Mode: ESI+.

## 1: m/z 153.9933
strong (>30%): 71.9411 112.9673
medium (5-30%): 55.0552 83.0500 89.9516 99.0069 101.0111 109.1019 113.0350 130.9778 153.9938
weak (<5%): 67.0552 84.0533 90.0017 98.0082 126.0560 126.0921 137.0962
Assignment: Likely inorganic or metal-containing ion. Confidence 0.80. It comes off at 150 s.

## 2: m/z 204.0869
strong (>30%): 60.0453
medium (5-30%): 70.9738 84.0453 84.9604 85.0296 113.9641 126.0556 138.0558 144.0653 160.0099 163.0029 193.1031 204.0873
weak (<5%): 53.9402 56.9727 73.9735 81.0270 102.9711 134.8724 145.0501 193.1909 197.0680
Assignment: Ion formula C8H14NO5+; adduct and structure open. This scan alone may not settle the call. Confidence 0.96. It comes off at 64 s.
Peaks: 60.0453 = C2H6NO+; 84.0453 = C4H6NO+; 85.0296 = C4H5O2+; 126.0556 = C6H8NO2+; 138.0558 = C7H8NO2+; 145.0501 = C6H9O4+; 204.0873 = C8H14NO5+ precursor

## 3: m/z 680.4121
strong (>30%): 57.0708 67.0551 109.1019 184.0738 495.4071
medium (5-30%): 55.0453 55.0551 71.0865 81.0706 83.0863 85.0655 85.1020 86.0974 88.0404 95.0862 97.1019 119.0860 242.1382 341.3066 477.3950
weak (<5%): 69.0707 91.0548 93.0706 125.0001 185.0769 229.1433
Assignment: Tentatively the lipid PS 27:1;O (C33H62NO11P, [M+H]+). Confidence 0.68. It comes off at 196 s.
Peaks: 55.0551 = C4H7+; 57.0708 = C4H9+; 67.0551 = C5H7+; 69.0707 = C5H9+; 71.0865 = C5H11+; 81.0706 = C6H9+; 83.0863 = C6H11+; 85.0655 = C5H9O+; 85.1020 = C6H13+; 86.0974 = C5H12N+; 88.0404 = C3H6NO2+; 91.0548 = C7H7+; 93.0706 = C7H9+; 95.0862 = C7H11+; 97.1019 = C7H13+; 109.1019 = C8H13+; 119.0860 = C9H11+; 125.0001 = C2H6O4P+; 184.0738 = C5H15NO4P+; 341.3066 = C21H41O3+; 477.3950 = C30H53O4+; 495.4071 = C30H55O5+

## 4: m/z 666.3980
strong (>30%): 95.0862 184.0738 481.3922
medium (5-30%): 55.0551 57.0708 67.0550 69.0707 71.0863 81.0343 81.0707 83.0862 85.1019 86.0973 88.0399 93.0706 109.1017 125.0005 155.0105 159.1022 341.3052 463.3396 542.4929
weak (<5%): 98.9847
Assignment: Tentatively the lipid PS 26:1;O (C32H60NO11P, [M+H]+). Confidence 0.71. It comes off at 194 s.
Peaks: 55.0551 = C4H7+; 57.0708 = C4H9+; 67.0550 = C5H7+; 69.0707 = C5H9+; 71.0863 = C5H11+; 81.0343 = C5H5O+; 81.0707 = C6H9+; 83.0862 = C6H11+; 85.1019 = C6H13+; 86.0973 = C5H12N+; 88.0399 = C3H6NO2+; 93.0706 = C7H9+; 95.0862 = C7H11+; 98.9847 = H4O4P+; 109.1017 = C8H13+; 125.0005 = C2H6O4P+; 155.0105 = C3H8O5P+; 159.1022 = C8H15O3+; 184.0738 = C5H15NO4P+; 481.3922 = C29H53O5+

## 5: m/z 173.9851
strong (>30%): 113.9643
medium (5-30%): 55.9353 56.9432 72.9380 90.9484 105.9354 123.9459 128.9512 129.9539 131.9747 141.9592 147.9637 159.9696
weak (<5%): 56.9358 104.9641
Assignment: Likely inorganic or metal-containing ion. Confidence 0.80. It comes off at 22 s.

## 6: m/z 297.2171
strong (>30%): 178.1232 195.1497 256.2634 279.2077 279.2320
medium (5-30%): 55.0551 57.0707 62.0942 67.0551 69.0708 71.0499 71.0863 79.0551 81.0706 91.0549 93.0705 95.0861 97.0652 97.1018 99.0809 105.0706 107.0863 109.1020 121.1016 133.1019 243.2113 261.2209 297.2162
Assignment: Ion formula probably C16H29N2O3+. This scan alone may not settle the call. Confidence 0.72. It comes off at 162 s.
Peaks: 55.0551 = C4H7+; 57.0707 = C4H9+; 67.0551 = C5H7+; 69.0708 = C5H9+; 71.0499 = C4H7O+; 71.0863 = C5H11+; 79.0551 = C6H7+; 81.0706 = C6H9+; 91.0549 = C7H7+; 93.0705 = C7H9+; 95.0861 = C7H11+; 97.0652 = C6H9O+; 97.1018 = C7H13+; 99.0809 = C6H11O+; 105.0706 = C8H9+; 107.0863 = C8H11+; 109.1020 = C8H13+; 121.1016 = C9H13+; 133.1019 = C10H13+; 178.1232 = C11H16NO+; 195.1497 = C11H19N2O+; 279.2077 = C16H27N2O2+; 297.2162 = C16H29N2O3+ precursor

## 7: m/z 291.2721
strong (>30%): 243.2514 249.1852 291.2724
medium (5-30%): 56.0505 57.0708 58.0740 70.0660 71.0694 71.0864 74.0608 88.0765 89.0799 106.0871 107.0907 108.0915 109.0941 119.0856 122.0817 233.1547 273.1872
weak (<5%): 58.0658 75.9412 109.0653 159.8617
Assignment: Ion formula C16H36NO3+; adduct and structure open. What was isolated is the M+1 isotope of that ion. It comes off at 163 s.

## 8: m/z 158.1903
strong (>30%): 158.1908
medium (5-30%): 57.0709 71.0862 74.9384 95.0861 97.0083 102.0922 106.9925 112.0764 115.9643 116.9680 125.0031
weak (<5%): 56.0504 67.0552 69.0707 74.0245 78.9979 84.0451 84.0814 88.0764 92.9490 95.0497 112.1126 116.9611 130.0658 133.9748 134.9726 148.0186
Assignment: Ion formula probably C10H24N+. It comes off at 150 s.

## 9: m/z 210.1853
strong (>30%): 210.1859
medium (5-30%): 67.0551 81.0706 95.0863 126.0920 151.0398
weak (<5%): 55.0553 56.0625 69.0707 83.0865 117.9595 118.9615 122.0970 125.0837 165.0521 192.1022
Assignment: Ion formula probably C13H24NO+. Confidence 0.76. It comes off at 162 s.
Peaks: 55.0553 = C4H7+; 67.0551 = C5H7+; 69.0707 = C5H9+; 81.0706 = C6H9+; 83.0865 = C6H11+; 95.0863 = C7H11+; 122.0970 = C8H12N+; 126.0920 = C7H12NO+; 210.1859 = C13H24NO+ precursor

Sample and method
Instrument: Q Exactive Plus
Sample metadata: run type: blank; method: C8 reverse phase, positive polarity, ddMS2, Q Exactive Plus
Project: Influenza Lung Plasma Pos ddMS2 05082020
